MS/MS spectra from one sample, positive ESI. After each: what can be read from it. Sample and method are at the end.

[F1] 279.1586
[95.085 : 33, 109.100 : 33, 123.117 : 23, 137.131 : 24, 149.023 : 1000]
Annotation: Tentatively Dibutyl phthalate, CCCCOC(=O)c1ccccc1C(=O)OCCCC or a related isomer (C16H22O4, [M+H]+). Class: Benzene and substituted derivatives. (p = 0.52). Observed at 568 s.
Chance of each structure for C16H22O4 [M+H]+: Dibutyl phthalate, CCCCOC(=O)c1ccccc1C(=O)OCCCC: 52%; Diisobutyl phthalate, CC(C)COC(=O)c1ccccc1C(=O)OCC(C)C: 7%; MEHP, CCCCC(CC)COC(=O)c1ccccc1C(=O)O: 5%; other: 36%
Peak assignments: 149.023: C8H5O3+

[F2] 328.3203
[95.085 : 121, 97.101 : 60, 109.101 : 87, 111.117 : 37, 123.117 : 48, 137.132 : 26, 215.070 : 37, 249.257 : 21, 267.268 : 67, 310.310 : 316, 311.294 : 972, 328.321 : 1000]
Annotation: [M+H]+ of C20H41NO2; probably NAE 18:0, CCCCCCCCCCCCCCCCCC(=O)NCCO or a near isomer. Class: Organonitrogen compounds. (p = 0.70). Observed at 647 s.
Chance of each structure for C20H41NO2 [M+H]+: NAE 18:0, CCCCCCCCCCCCCCCCCC(=O)NCCO: 70%; other: 30%
Peak assignments: 328.321: C20H42NO2+ precursor; 311.294: C20H39O2+; 310.310: C20H40NO+; 267.268: C18H35O+; 123.117: C9H15+; 109.101: C8H13+; 97.101: C7H13+; 95.085: C7H11+

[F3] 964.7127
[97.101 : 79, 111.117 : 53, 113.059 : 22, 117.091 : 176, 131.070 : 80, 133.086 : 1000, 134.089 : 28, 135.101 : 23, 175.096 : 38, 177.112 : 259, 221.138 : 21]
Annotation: Ion C48H102NO17+, likely [M+NH4]+ of C48H98O17; structure open. Class: Organooxygen compounds. (p = 0.83). Observed at 546 s.
Chance of each structure for C48H98O17 [M+NH4]+: CCCCCCCCCCCCCCCCOCCOCCOCCOCCOCCOCCOCCOCCOCCOCCOCCOCCOCCOCCOCCOCCO: 47%; other: 53%
Peak assignments: 177.112: C8H17O4+; 133.086: C6H13O3+; 131.070: C6H11O3+; 117.091: C6H13O2+; 111.117: C8H15+; 97.101: C7H13+

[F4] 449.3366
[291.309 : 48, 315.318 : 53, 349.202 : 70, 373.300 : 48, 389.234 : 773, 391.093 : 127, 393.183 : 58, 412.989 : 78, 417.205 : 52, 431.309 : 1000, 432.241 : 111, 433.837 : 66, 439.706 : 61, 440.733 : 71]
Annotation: Best ion formula, uncertain: C26H45N2O4+. This scan alone may not settle the call. Some main peaks are unassigned, so the spectrum may be mixed. Observed at 646 s.

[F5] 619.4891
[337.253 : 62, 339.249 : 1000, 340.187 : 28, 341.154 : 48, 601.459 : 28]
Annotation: Best ion formula, uncertain: C36H68NaO6+. (p = 0.51). Observed at 536 s.
Peak assignments: 339.249: C18H36NaO4+; 337.253: C24H33O+

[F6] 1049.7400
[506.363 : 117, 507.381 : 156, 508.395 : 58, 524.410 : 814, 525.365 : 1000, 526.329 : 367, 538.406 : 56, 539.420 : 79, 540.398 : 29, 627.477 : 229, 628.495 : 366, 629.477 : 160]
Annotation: The ion is C52H109N2O14P2+. What was isolated is the M+2 isotope of that ion. Observed at 543 s.

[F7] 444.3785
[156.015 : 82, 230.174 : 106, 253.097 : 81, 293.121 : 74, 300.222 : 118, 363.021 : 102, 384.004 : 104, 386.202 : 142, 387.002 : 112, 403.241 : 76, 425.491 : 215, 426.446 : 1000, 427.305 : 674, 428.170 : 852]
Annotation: Best ion formula, uncertain: C24H50N3O4+. This scan alone may not settle the call. Some main peaks are unassigned, so the spectrum may be mixed. Observed at 581 s.

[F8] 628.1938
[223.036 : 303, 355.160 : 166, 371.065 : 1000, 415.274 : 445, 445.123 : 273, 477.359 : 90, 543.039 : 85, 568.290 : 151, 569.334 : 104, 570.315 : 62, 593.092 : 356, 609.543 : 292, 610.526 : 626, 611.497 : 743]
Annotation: Reads as siloxane background ion. This scan alone may not settle the call. (p = 0.93). Observed at 608 s.

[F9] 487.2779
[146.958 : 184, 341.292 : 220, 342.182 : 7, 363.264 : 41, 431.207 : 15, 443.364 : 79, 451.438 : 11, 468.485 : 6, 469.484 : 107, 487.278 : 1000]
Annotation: Best ion formula, uncertain: C23H45NaO7P+. This scan alone may not settle the call. Observed at 546 s.

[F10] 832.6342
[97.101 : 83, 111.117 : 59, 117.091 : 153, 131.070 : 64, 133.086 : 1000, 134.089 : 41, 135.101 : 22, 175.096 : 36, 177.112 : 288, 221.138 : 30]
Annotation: Tentatively CCCCCCCCCCCCCCCCOCCOCCOCCOCCOCCOCCOCCOCCOCCOCCOCCOCCOCCO or a related isomer (C42H86O14, [M+NH4]+). Class: Organooxygen compounds. (p = 0.56). Observed at 564 s.
Chance of each structure for C42H86O14 [M+NH4]+: CCCCCCCCCCCCCCCCOCCOCCOCCOCCOCCOCCOCCOCCOCCOCCOCCOCCOCCO: 56%; other: 44%
Peak assignments: 177.112: C8H17O4+; 133.086: C6H13O3+; 131.070: C6H11O3+; 117.091: C6H13O2+; 111.117: C8H15+; 97.101: C7H13+

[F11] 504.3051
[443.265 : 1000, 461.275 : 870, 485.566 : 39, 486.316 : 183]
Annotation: The ion is C23H48NNaO7P+. This scan alone may not settle the call. Some main peaks are unassigned, so the spectrum may be mixed. Observed at 561 s.

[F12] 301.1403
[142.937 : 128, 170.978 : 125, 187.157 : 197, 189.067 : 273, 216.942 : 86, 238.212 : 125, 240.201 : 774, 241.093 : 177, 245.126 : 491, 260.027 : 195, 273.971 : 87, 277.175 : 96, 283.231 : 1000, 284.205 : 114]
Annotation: Best ion formula, uncertain: C16H22NaO4+. This scan alone may not settle the call. Observed at 593 s.

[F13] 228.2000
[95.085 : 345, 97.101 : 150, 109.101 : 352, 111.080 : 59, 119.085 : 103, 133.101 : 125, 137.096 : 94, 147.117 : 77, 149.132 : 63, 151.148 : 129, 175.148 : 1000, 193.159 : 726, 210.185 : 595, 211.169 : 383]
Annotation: Not annotated. Observed at 585 s.

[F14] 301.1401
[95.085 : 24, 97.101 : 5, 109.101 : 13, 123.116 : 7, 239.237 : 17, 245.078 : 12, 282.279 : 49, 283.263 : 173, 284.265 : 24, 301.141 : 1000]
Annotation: The ion is C16H22NaO4+. This ion alone may not settle the call. Observed at 527 s.

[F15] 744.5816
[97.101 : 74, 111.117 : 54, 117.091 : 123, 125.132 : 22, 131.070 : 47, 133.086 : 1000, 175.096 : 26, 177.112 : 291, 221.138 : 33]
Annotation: Tentatively CCCCCCCCCCCCCCCCOCCOCCOCCOCCOCCOCCOCCOCCOCCOCCOCCO or a related isomer (C38H78O12, [M+NH4]+). Class: Organooxygen compounds. (p = 0.62). Observed at 583 s.
Chance of each structure for C38H78O12 [M+NH4]+: CCCCCCCCCCCCCCCCOCCOCCOCCOCCOCCOCCOCCOCCOCCOCCOCCO: 62%; other: 38%
Peak assignments: 177.112: C8H17O4+; 133.086: C6H13O3+; 131.070: C6H11O3+; 117.091: C6H13O2+; 111.117: C8H15+; 97.101: C7H13+

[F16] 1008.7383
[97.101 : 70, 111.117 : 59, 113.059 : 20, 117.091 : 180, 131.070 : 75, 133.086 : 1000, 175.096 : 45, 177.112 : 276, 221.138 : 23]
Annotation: Tentatively CCCCCCCCCCCCCCCCOCCOCCOCCOCCOCCOCCOCCOCCOCCOCCOCCOCCOCCOCCOCCOCCOCCO or a related isomer (C50H102O18, [M+NH4]+). (p = 0.52). Observed at 543 s.
Chance of each structure for C50H102O18 [M+NH4]+: CCCCCCCCCCCCCCCCOCCOCCOCCOCCOCCOCCOCCOCCOCCOCCOCCOCCOCCOCCOCCOCCOCCO: 52%; other: 48%
Peak assignments: 177.112: C8H17O4+; 175.096: C8H15O4+; 133.086: C6H13O3+; 131.070: C6H11O3+; 117.091: C6H13O2+; 111.117: C8H15+; 97.101: C7H13+

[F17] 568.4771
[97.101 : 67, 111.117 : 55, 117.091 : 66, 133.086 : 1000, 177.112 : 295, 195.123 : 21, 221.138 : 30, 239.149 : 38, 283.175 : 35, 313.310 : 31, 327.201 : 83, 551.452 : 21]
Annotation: Tentatively CCCCCCCCCCCCCCCCOCCOCCOCCOCCOCCOCCOCCO or a related isomer (C30H62O8, [M+NH4]+). Class: Organooxygen compounds. (p = 0.64). Observed at 631 s.
Chance of each structure for C30H62O8 [M+NH4]+: CCCCCCCCCCCCCCCCOCCOCCOCCOCCOCCOCCOCCO: 64%; other: 36%
Peak assignments: 327.201: C14H31O8+; 117.091: C6H13O2+; 111.117: C8H15+; 97.101: C7H13+

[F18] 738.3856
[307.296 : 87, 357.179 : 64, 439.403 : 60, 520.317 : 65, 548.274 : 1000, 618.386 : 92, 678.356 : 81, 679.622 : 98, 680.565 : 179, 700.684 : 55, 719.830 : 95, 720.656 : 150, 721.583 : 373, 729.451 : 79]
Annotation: [M+K]+ of C42H57N3O6; best candidate, uncertain: Antioxidant TH-1790, Cc1cc(C(C)(C)C)c(O)c(C)c1Cn1c(=O)n(Cc2c(C)cc(C(C)(C)C)c(O)c2C)c(=O)n(Cc2c(C)cc(C(C)(C)C)c(O)c2C)c1=O. This ion alone may not settle the call. (p = 0.61). Observed at 637 s.
Peak assignments: 678.356: C41H53KNO5+; 439.403: C30H51N2+

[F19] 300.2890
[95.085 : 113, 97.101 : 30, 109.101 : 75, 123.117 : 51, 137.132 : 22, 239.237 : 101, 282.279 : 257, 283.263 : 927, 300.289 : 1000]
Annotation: [M+H]+ of C18H37NO2; probably Palmitoylethanolamide, CCCCCCCCCCCCCCCC(=O)NCCO or a near isomer. Class: Organonitrogen compounds. (p = 0.74). Observed at 528 s.
Chance of each structure for C18H37NO2 [M+H]+: Palmitoylethanolamide, CCCCCCCCCCCCCCCC(=O)NCCO: 74%; 2-aminoethyl hexadecanoate, CCCCCCCCCCCCCCCC(=O)OCCN: 4%; other: 22%
Peak assignments: 300.289: C18H38NO2+ precursor; 283.263: C18H35O2+; 282.279: C18H36NO+; 239.237: C16H31O+; 123.117: C9H15+; 109.101: C8H13+; 95.085: C7H11+

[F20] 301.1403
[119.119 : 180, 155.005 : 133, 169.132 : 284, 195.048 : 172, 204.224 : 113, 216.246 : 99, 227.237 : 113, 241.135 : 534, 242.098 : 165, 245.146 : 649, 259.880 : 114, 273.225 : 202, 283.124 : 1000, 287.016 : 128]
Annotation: Best ion formula, uncertain: C16H22NaO4+. This scan alone may not settle the call. Observed at 561 s.

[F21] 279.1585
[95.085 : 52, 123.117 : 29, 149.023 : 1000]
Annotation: Tentatively Dibutyl phthalate, CCCCOC(=O)c1ccccc1C(=O)OCCCC or a related isomer (C16H22O4, [M+H]+). Class: Benzene and substituted derivatives. (p = 0.52). Observed at 603 s.
Chance of each structure for C16H22O4 [M+H]+: Dibutyl phthalate, CCCCOC(=O)c1ccccc1C(=O)OCCCC: 52%; Diisobutyl phthalate, CC(C)COC(=O)c1ccccc1C(=O)OCC(C)C: 7%; MEHP, CCCCC(CC)COC(=O)c1ccccc1C(=O)O: 5%; other: 36%
Peak assignments: 149.023: C8H5O3+; 95.085: C7H11+

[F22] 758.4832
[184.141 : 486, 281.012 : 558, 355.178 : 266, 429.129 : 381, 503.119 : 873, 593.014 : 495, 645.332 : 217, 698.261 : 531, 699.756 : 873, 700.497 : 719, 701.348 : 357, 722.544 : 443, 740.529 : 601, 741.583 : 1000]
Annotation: Best ion formula, uncertain: C44H64N5O6+. This ion alone may not settle the call. Observed at 629 s.

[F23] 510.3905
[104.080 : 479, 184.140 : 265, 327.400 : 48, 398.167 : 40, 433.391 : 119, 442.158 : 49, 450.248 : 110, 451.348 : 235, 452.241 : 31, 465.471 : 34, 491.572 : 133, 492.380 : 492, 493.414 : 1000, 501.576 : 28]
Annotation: Best ion formula, uncertain: C26H57NO6P+. Some main peaks are unassigned, so the spectrum may be mixed. Observed at 598 s.

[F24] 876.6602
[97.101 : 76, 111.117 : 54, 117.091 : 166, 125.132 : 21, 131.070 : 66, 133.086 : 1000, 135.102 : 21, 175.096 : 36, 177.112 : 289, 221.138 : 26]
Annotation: Ion C44H94NO15+, likely [M+NH4]+ of C44H90O15; structure open. Class: Organooxygen compounds. (p = 0.84). Observed at 559 s.
Chance of each structure for C44H90O15 [M+NH4]+: CCCCCCCCCCCCCCCCOCCOCCOCCOCCOCCOCCOCCOCCOCCOCCOCCOCCOCCOCCO: 48%; other: 52%
Peak assignments: 177.112: C8H17O4+; 133.086: C6H13O3+; 131.070: C6H11O3+; 117.091: C6H13O2+; 111.117: C8H15+; 97.101: C7H13+

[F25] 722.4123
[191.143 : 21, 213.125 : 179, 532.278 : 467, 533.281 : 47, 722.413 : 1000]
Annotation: [M+Na]+ of C42H57N3O6; best candidate, uncertain: Antioxidant TH-1790, Cc1cc(C(C)(C)C)c(O)c(C)c1Cn1c(=O)n(Cc2c(C)cc(C(C)(C)C)c(O)c2C)c(=O)n(Cc2c(C)cc(C(C)(C)C)c(O)c2C)c1=O. Class: Benzene and substituted derivatives. (p = 0.57). Observed at 626 s.
Chance of each structure for C42H57N3O6 [M+Na]+: Antioxidant TH-1790, Cc1cc(C(C)(C)C)c(O)c(C)c1Cn1c(=O)n(Cc2c(C)cc(C(C)(C)C)c(O)c2C)c(=O)n(Cc2c(C)cc(C(C)(C)C)c(O)c2C)c1=O: 57%; CCc1cc(Cn2c(=O)n(Cc3cc(CC)c(O)c(C(C)(C)C)c3)c(=O)n(Cc3cc(CC)c(O)c(C(C)(C)C)c3)c2=O)cc(C(C)(C)C)c1O: 4%; CC(C)c1cc(Cn2c(=O)n(Cc3cc(C(C)C)c(O)c(C(C)C)c3)c(=O)n(Cc3cc(C(C)C)c(O)c(C(C)C)c3)c2=O)cc(C(C)C)c1O: 4%; other: 35%
Peak assignments: 722.413: C42H57N3NaO6+ precursor; 213.125: C13H18NaO+; 191.143: C13H19O+

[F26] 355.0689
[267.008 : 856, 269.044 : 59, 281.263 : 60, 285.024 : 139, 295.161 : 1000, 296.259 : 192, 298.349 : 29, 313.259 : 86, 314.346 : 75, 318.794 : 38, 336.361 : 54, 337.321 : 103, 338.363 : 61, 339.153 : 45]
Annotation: Reads as siloxane background ion. This scan alone may not settle the call. (p = 0.93). Observed at 522 s.

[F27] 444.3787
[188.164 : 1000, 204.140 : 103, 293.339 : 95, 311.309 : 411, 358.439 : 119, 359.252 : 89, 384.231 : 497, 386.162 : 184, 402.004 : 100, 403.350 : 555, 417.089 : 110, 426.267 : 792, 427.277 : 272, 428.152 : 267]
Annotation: Reads as siloxane background ion. This scan alone may not settle the call. (p = 0.93). Observed at 617 s.

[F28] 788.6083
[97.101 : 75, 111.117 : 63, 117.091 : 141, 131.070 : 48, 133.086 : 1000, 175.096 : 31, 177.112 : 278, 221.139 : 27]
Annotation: Tentatively CCCCCCCCCCCCCCCCOCCOCCOCCOCCOCCOCCOCCOCCOCCOCCOCCOCCO or a related isomer (C40H82O13, [M+NH4]+). Class: Organooxygen compounds. (p = 0.58). Observed at 576 s.
Chance of each structure for C40H82O13 [M+NH4]+: CCCCCCCCCCCCCCCCOCCOCCOCCOCCOCCOCCOCCOCCOCCOCCOCCOCCO: 58%; CCCCCCCCC(CCCCCC)COCCOCCOCCOCCOCCOCCOCCOCCOCCOCCOCCOCCO: 4%; other: 38%
Peak assignments: 177.112: C8H17O4+; 133.086: C6H13O3+; 131.070: C6H11O3+; 117.091: C6H13O2+; 111.117: C8H15+; 97.101: C7H13+

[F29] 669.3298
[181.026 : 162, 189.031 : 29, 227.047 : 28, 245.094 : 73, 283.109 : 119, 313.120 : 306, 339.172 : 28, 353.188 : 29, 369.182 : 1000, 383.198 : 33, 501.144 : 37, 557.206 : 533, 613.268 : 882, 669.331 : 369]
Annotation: Losses from the precursor: C4H8 to 613.268. Candidate ion formulas, none certain: C41H46N2NaO5+ (100% of fragment height). Observed at 532 s.

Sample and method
Source: Homo sapiens
Mass spectrometer: LTQ Velos ETD
Preparation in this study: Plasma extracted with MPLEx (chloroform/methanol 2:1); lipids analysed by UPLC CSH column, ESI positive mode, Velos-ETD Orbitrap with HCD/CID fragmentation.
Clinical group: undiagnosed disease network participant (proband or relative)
Material: blood plasma
Method: LC-MS/MS lipidomics, positive mode
Project: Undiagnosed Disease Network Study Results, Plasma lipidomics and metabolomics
